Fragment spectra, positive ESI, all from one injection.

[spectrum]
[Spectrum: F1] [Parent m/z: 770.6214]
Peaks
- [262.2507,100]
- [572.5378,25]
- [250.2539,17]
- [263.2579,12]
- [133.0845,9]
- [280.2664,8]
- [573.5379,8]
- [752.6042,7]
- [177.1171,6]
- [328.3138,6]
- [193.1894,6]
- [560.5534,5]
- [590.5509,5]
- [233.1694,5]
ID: Probably HexCer 38:2;O3, C44H83NO9, as [M+H]+. tR 13.2 min.
Fragment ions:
250.2539 C17H32N+
262.2507 C18H32N+
280.2664 C18H34NO+
572.5378 C38H70NO2+
573.5379 C42H69+
590.5509 C38H72NO3+
752.6042 C44H82NO8+

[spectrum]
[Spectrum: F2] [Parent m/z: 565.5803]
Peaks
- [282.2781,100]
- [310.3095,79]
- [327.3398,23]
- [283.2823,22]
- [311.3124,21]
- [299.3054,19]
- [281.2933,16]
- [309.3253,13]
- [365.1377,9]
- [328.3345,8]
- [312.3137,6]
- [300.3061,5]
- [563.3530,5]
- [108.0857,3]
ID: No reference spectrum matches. Ranked ion formulas (unconfirmed): C35H73N4O+, score 0.24. tR 11.3 min.

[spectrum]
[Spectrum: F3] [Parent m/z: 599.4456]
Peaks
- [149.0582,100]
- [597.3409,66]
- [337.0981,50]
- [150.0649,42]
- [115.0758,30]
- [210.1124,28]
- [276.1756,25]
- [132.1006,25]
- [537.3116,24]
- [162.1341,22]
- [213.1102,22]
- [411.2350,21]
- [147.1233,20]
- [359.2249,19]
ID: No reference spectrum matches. No formula scored well. By mass alone: 147.1233 C5H15N4O+. tR 11.0 min.

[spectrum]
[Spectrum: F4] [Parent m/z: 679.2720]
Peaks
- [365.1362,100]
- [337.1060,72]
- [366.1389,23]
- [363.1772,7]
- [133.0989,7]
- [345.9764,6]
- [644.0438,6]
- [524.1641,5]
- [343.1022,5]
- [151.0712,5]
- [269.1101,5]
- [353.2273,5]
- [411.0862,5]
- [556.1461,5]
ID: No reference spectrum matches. No formula scored well. tR 10.0 min.

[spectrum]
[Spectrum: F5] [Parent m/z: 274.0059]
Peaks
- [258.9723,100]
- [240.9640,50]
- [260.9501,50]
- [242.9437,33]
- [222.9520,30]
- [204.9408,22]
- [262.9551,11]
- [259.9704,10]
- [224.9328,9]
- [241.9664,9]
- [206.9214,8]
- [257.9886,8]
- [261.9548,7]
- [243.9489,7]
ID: Likely inorganic or metal-containing ion. tR 7.8 min.

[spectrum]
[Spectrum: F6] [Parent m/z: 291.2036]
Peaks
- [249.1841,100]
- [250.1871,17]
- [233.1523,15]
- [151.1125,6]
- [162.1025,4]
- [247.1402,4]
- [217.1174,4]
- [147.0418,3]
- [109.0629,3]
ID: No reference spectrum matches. Ranked ion formulas (unconfirmed): C17H27N2O2+, score 0.10. tR 11.0 min.

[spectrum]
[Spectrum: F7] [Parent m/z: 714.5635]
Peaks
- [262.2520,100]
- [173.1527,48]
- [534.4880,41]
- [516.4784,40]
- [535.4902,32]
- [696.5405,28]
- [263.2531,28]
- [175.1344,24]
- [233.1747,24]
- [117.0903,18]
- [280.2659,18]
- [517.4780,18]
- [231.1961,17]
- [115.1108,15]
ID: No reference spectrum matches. Ranked ion formulas (unconfirmed): C44H76NO6+, score 0.33. tR 11.5 min.

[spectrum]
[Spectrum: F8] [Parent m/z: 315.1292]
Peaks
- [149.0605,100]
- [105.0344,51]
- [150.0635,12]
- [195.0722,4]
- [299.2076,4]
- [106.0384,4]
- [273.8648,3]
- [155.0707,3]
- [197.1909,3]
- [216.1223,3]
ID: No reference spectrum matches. Ranked ion formulas (unconfirmed): C12H19N4O6+, score 0.08. tR 0.6 min.

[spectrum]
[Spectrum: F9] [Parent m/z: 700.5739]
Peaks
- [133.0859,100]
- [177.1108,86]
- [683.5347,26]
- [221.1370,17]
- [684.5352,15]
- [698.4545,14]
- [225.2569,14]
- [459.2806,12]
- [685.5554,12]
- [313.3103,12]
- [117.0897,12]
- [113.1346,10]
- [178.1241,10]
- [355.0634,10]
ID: Best ion formula, uncertain: C40H78NO8+. tR 13.3 min.
Fragment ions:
117.0897 C6H13O2+
178.1241 C11H16NO+
225.2569 C16H33+
313.3103 C20H41O2+
684.5352 C39H74NO8+

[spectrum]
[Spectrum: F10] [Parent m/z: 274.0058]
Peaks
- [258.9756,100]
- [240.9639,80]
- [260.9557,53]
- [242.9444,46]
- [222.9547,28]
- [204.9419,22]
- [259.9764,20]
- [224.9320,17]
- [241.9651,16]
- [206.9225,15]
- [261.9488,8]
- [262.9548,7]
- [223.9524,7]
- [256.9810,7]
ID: Likely inorganic or metal-containing ion. tR 18.0 min.

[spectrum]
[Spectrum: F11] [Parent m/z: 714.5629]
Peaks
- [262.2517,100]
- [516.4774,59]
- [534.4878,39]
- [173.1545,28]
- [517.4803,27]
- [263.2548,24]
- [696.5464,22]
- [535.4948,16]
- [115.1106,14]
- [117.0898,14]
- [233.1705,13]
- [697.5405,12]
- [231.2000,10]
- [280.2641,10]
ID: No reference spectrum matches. No formula scored well. Precursor loses NH3 to 697.5405, H2O to 696.5464. tR 11.6 min.

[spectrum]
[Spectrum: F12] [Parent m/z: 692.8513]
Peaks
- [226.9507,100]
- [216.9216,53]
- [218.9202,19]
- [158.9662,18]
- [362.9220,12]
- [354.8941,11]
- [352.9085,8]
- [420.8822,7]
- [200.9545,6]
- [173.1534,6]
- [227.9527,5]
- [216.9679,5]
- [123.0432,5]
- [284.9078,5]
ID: Likely inorganic or metal-containing ion. tR 20.3 min.

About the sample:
Species named by the depositors: Colostethus panamansis
Mass spectrometer: maXis
Medium: R2A broth
Extract: ethyl acetate
Setting: ventral skin
Title: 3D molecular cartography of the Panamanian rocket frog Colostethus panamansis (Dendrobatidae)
Keywords: Colostethus panamansis, 3D molecular cartography, skin-associated bacteria
MassIVE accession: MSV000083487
